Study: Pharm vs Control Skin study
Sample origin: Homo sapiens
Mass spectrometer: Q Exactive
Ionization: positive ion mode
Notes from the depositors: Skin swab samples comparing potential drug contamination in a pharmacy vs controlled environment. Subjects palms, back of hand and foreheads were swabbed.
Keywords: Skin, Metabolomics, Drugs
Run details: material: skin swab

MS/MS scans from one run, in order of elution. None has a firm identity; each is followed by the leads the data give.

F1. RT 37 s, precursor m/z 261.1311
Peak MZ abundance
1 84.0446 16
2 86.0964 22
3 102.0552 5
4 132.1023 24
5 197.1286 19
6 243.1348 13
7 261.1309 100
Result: Small ions: 132.1023 C6H14NO2+, 102.0552 C4H8NO2+, 86.0964 C5H12N+, 84.0446 C4H6NO+. Possible markers: 86.0964 (leucine or isoleucine immonium), 84.0446 (glutamate or glutamine fragment). No confident formula. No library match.

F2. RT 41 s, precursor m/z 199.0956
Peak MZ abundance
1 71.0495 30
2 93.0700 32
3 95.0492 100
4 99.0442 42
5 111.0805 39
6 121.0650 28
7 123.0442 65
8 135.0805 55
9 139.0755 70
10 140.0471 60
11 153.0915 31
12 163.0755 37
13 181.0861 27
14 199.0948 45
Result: Neutral losses: H2O to 181.0861, 2 H2O to 163.0755, C2H4O2 to 139.0755, CH2O2 + H2O to 135.0805. Small ions: 153.0915 C9H13O2+, 139.0755 C8H11O2+, 135.0805 C9H11O+, 123.0442 C7H7O2+, 121.0650 C8H9O+, 111.0805 C7H11O+, 99.0442 C5H7O2+, 95.0492 C6H7O+, 93.0700 C7H9+, 71.0495 C4H7O+. No confident formula. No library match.

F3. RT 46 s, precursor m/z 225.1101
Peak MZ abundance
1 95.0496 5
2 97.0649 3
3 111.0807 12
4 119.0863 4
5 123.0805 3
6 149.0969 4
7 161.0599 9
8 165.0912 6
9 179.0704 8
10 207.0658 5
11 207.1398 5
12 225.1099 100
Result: Ion formula probably C10H18NaO4+. (p = 0.53).
Ranked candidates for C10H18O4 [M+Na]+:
Sebacic acid, O=C(O)CCCCCCCCC(=O)O (0.19)
other (0.81)
Fragment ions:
m/z 225.1099 C10H18NaO4+ precursor
m/z 165.0912 C10H13O2+
m/z 149.0969 C10H13O+
m/z 123.0805 C8H11O+
m/z 119.0863 C9H11+
m/z 111.0807 C7H11O+
m/z 97.0649 C6H9O+
m/z 95.0496 C6H7O+

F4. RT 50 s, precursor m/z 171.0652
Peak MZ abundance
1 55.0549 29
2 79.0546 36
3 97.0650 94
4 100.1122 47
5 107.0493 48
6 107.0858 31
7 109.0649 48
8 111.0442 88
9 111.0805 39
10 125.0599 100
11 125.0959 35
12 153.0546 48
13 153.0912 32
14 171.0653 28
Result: Likely formula C8H10O4 ([M+H]+, ion C8H11O4+). (p = 0.77).
Ranked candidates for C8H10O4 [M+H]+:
3,4-dihydroxyphenylglycol, OCC(O)c1ccc(O)c(O)c1 (0.07)
1,6-dihydroxy-2-methylcyclohexa-2,4-dienecarboxylic acid, CC1=CC=CC(O)C1(O)C(=O)O (0.03)
other (0.90)
Fragment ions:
m/z 171.0653 C8H11O4+ precursor
m/z 153.0546 C8H9O3+
m/z 125.0599 C7H9O2+
m/z 111.0442 C6H7O2+
m/z 109.0649 C7H9O+
m/z 107.0493 C7H7O+
m/z 97.0650 C6H9O+
m/z 79.0546 C6H7+
m/z 55.0549 C4H7+

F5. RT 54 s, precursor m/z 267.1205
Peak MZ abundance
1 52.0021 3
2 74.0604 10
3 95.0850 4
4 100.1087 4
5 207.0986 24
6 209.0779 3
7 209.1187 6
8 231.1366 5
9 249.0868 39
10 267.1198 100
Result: Ion formula probably C12H20NaO5+.

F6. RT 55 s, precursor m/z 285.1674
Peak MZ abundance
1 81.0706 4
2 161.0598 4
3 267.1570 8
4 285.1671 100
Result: Ion formula probably C13H26NaO5+. This scan alone may not settle the call. (p = 0.70).
Fragment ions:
m/z 285.1671 C13H26NaO5+ precursor
m/z 267.1570 C13H24NaO4+
m/z 81.0706 C6H9+

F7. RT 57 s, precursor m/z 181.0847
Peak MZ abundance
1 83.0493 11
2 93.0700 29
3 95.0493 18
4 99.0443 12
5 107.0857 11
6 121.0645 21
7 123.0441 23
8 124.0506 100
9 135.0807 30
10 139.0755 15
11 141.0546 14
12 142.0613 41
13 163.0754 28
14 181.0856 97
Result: Ion formula probably C10H13O3+. (p = 0.85).
Fragment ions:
m/z 181.0856 C10H13O3+ precursor
m/z 163.0754 C10H11O2+
m/z 141.0546 C7H9O3+
m/z 139.0755 C8H11O2+
m/z 135.0807 C9H11O+
m/z 123.0441 C7H7O2+
m/z 121.0645 C8H9O+
m/z 107.0857 C8H11+
m/z 99.0443 C5H7O2+
m/z 95.0493 C6H7O+
m/z 93.0700 C7H9+
m/z 83.0493 C5H7O+

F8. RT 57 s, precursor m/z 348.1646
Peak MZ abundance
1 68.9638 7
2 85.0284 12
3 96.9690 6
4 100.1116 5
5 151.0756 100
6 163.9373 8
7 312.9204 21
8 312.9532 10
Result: Ion formula probably C15H26NO8+. This scan alone may not settle the call. (p = 0.87).
Ranked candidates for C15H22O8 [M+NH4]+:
1-(p-Hydroxyphenyl)propylene glycol 4'-glucoside, CC(O)C(O)c1ccc(OC2OC(CO)C(O)C(O)C2O)cc1 (0.12)
other (0.88)
Fragment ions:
m/z 151.0756 C9H11O2+
m/z 85.0284 C4H5O2+

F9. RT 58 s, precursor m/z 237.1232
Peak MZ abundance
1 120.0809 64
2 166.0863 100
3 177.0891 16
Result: Tentatively Ala-phe, CC(N)C(=O)NC(Cc1ccccc1)C(=O)O or a related isomer (C12H16N2O3, [M+H]+). Class: Carboxylic acids and derivatives. (p = 0.54).
Ranked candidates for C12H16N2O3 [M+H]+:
Ala-phe, CC(N)C(=O)NC(Cc1ccccc1)C(=O)O (0.47)
beta-Ala-Phe, NCCC(=O)NC(Cc1ccccc1)C(=O)O (0.05)
other (0.48)
Fragment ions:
m/z 166.0863 C9H12NO2+
m/z 120.0809 C8H10N+

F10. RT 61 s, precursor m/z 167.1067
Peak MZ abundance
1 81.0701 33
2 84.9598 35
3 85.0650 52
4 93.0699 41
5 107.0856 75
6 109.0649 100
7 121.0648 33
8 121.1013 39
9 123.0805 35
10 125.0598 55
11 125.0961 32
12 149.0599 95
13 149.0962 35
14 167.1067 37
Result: Likely formula C10H14O2 ([M+H]+, ion C10H15O2+). (p = 0.85).
Fragment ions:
m/z 167.1067 C10H15O2+ precursor
m/z 149.0962 C10H13O+
m/z 125.0961 C8H13O+
m/z 125.0598 C7H9O2+
m/z 123.0805 C8H11O+
m/z 121.1013 C9H13+
m/z 121.0648 C8H9O+
m/z 109.0649 C7H9O+
m/z 107.0856 C8H11+
m/z 93.0699 C7H9+
m/z 85.0650 C5H9O+
m/z 81.0701 C6H9+

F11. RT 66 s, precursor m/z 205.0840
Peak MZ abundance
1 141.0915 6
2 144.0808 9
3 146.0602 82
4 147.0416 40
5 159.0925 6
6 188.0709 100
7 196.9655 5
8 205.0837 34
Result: Ion formula probably C10H14NaO3+. Another ion of the same compound would help confirm this. Some main peaks are unassigned, so the spectrum may be mixed.

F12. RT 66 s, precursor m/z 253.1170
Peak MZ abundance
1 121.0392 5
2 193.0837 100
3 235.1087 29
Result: Ion formula probably C10H18N2NaO4+. This scan alone may not settle the call. (p = 0.65).
Fragment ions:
m/z 193.0837 C9H14NaO3+
m/z 121.0392 C6H5N2O+

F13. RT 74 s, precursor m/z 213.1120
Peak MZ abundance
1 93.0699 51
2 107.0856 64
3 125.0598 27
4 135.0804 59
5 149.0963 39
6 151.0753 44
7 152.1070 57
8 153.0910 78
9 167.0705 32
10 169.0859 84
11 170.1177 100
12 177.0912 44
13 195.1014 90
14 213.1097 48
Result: Composition C11H17O4+; not identified further. (p = 0.99).
Fragment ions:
m/z 195.1014 C11H15O3+
m/z 177.0912 C11H13O2+
m/z 169.0859 C9H13O3+
m/z 167.0705 C9H11O3+
m/z 153.0910 C9H13O2+
m/z 151.0753 C9H11O2+
m/z 149.0963 C10H13O+
m/z 135.0804 C9H11O+
m/z 125.0598 C7H9O2+
m/z 107.0856 C8H11+
m/z 93.0699 C7H9+

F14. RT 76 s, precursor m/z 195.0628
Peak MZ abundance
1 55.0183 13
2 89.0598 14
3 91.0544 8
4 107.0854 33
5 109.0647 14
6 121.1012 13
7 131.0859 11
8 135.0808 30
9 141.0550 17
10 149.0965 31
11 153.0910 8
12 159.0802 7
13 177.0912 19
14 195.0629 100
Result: Ion formula probably C8H12NaO4+.

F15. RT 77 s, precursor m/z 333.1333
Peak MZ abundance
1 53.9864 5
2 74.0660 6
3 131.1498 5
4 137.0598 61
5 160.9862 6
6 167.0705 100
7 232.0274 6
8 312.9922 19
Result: Ion formula probably C18H21O6+. (p = 0.76).
Fragment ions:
m/z 167.0705 C9H11O3+
m/z 137.0598 C8H9O2+

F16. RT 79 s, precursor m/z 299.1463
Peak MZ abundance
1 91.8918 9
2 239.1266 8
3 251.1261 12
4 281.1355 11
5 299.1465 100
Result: Likely formula C13H24O6 ([M+Na]+, ion C13H24NaO6+). (p = 0.85).
Fragment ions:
m/z 299.1465 C13H24NaO6+ precursor
m/z 281.1355 C13H22NaO5+
m/z 251.1261 C12H20NaO4+
m/z 239.1266 C11H20NaO4+

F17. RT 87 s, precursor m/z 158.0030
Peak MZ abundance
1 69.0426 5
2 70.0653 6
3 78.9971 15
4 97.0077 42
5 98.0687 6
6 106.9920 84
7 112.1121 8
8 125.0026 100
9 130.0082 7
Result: No confident formula. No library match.

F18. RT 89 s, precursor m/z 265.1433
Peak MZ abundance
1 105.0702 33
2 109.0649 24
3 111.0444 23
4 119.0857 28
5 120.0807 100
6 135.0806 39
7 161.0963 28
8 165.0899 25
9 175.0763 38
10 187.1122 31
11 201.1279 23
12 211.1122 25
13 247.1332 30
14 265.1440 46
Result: Neutral losses: H2O to 247.1332, 3 H2O to 211.1122, CH2O2 + H2O to 201.1279, C6H10O4 to 119.0857. Small ions: 135.0806 C9H11O+, 120.0807 C8H10N+, 119.0857 C9H11+, 111.0444 C6H7O2+, 109.0649 C7H9O+, 105.0702 C8H9+. Possible markers: 120.0807 (phenylalanine immonium). No confident formula. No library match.

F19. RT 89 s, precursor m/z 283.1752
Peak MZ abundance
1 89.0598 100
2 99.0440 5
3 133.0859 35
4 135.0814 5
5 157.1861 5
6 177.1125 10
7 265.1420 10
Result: [M+H]+ of C12H26O7, probably Hexaethylene glycol, OCCOCCOCCOCCOCCOCCO. Class: Organooxygen compounds. (p = 0.82).
Ranked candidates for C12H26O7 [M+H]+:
Hexaethylene glycol, OCCOCCOCCOCCOCCOCCO (0.82)
other (0.18)
Fragment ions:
m/z 177.1125 C8H17O4+ (piece *CCOCCOCCOCCO)
m/z 135.0814 C9H11O+
m/z 133.0859 C6H13O3+ (piece *CCOCCOCCO)
m/z 99.0440 C5H7O2+
m/z 89.0598 C4H9O2+ (piece *CCOCCO)

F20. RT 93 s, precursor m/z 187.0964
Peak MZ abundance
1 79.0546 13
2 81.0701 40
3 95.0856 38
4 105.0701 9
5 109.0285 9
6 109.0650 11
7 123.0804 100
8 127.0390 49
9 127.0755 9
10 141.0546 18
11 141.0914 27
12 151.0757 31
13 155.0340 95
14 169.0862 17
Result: Likely formula C9H14O4 ([M+H]+, ion C9H15O4+). (p = 0.88).
Fragment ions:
m/z 169.0862 C9H13O3+
m/z 151.0757 C9H11O2+
m/z 141.0914 C8H13O2+
m/z 141.0546 C7H9O3+
m/z 127.0755 C7H11O2+
m/z 127.0390 C6H7O3+
m/z 123.0804 C8H11O+
m/z 109.0650 C7H9O+
m/z 109.0285 C6H5O2+
m/z 105.0701 C8H9+
m/z 95.0856 C7H11+
m/z 81.0701 C6H9+
m/z 79.0546 C6H7+

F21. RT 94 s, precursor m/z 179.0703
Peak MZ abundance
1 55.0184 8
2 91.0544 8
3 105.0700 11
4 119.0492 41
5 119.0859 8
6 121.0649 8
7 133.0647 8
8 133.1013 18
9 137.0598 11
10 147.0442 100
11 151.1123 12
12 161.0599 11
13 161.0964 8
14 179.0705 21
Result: Tentatively Methyl 4-hydroxycinnamate, COC(=O)C=Cc1ccc(O)cc1 or a related isomer (C10H10O3, [M+H]+). (p = 0.53).
Ranked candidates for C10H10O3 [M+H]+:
Methyl 4-hydroxycinnamate, COC(=O)C=Cc1ccc(O)cc1 (0.39)
Coniferyl aldehyde, COc1cc(C=CC=O)ccc1O (0.07)
other (0.54)
Fragment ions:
m/z 179.0705 C10H11O3+ precursor
m/z 161.0599 C10H9O2+
m/z 147.0442 C9H7O2+
m/z 137.0598 C8H9O2+
m/z 133.0647 C9H9O+
m/z 121.0649 C8H9O+
m/z 119.0492 C8H7O+
m/z 105.0700 C8H9+
m/z 91.0544 C7H7+
m/z 55.0184 C3H3O+

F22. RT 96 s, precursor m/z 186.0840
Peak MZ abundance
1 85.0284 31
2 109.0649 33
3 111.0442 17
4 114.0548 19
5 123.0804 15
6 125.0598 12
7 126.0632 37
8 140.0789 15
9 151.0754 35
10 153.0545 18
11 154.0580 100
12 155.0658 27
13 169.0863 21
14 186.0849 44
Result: Composition C9H13O4+; not identified further. The selected precursor is its M+1 isotope peak.

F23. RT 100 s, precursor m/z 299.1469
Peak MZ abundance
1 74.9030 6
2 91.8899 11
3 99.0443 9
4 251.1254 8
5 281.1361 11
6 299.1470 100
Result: Ion formula probably C13H24NaO6+. (p = 0.56).
Fragment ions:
m/z 299.1470 C13H24NaO6+ precursor
m/z 281.1361 C13H22NaO5+
m/z 251.1254 C12H20NaO4+
m/z 99.0443 C5H7O2+

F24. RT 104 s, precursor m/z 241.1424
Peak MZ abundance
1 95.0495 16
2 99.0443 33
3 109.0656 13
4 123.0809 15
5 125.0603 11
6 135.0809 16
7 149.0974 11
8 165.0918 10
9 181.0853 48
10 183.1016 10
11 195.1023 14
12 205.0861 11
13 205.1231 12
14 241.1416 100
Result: Small ions: 135.0809 C9H11O+, 123.0809 C8H11O+, 99.0443 C5H7O2+, 95.0495 C6H7O+. No confident formula. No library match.

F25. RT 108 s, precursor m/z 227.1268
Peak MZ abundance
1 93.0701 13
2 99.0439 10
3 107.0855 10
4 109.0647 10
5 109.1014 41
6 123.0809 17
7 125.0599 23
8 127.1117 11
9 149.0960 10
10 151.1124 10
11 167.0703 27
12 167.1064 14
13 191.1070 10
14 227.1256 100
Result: Neutral losses: C2H4O2 to 167.1064. Small ions: 149.0960 C10H13O+, 127.1117 C8H15O+, 125.0599 C7H9O2+, 123.0809 C8H11O+, 109.1014 C8H13+, 109.0647 C7H9O+, 107.0855 C8H11+, 99.0439 C5H7O2+, 93.0701 C7H9+. No confident formula. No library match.

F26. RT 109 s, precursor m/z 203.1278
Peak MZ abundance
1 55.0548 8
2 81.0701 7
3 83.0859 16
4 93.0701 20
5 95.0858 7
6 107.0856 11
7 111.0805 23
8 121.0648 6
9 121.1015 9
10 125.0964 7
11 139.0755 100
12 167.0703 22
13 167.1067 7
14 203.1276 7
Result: Tentatively Sebacic acid, O=C(O)CCCCCCCCC(=O)O or a related isomer (C10H18O4, [M+H]+). (p = 0.53).
Ranked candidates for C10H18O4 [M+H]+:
Sebacic acid, O=C(O)CCCCCCCCC(=O)O (0.44)
other (0.56)
Fragment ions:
m/z 203.1276 C10H19O4+ precursor
m/z 167.1067 C10H15O2+
m/z 139.0755 C8H11O2+
m/z 125.0964 C8H13O+
m/z 121.1015 C9H13+
m/z 121.0648 C8H9O+
m/z 111.0805 C7H11O+
m/z 107.0856 C8H11+
m/z 95.0858 C7H11+
m/z 93.0701 C7H9+
m/z 83.0859 C6H11+
m/z 81.0701 C6H9+
m/z 55.0548 C4H7+

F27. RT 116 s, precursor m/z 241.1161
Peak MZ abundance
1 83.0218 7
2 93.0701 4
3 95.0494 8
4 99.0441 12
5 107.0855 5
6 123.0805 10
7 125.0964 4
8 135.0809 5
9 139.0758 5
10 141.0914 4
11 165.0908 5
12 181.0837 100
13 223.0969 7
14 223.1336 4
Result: Small ions: 99.0441 C5H7O2+. No confident formula. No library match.

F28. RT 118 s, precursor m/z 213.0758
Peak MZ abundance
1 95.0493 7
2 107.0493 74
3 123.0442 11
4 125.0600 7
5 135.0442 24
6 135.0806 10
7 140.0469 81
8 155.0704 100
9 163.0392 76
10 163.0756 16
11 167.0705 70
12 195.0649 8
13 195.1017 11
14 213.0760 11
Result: [M+H]+ of C10H12O5, probably Danielone, COc1cc(C(=O)CO)cc(OC)c1O. Class: Organooxygen compounds. (p = 0.74).
Ranked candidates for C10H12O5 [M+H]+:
Danielone, COc1cc(C(=O)CO)cc(OC)c1O (0.74)
other (0.26)
Fragment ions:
m/z 213.0760 C10H13O5+ precursor
m/z 195.0649 C10H11O4+
m/z 167.0705 C9H11O3+
m/z 163.0392 C9H7O3+
m/z 155.0704 C8H11O3+ (piece *c1cc(OC)c(O)c(OC)c1)
m/z 140.0469 C7H8O3+•
m/z 135.0806 C9H11O+
m/z 135.0442 C8H7O2+ methylenedioxybenzyl or methoxybenzoyl
m/z 125.0600 C7H9O2+
m/z 123.0442 C7H7O2+
m/z 107.0493 C7H7O+
m/z 95.0493 C6H7O+

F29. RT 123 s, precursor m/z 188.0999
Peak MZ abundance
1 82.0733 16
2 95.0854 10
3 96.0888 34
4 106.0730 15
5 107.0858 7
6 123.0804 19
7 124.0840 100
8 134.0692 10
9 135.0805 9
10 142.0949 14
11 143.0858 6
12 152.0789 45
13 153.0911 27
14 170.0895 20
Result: Composition C9H15O4+; not identified further. The selected precursor is its M+1 isotope peak.
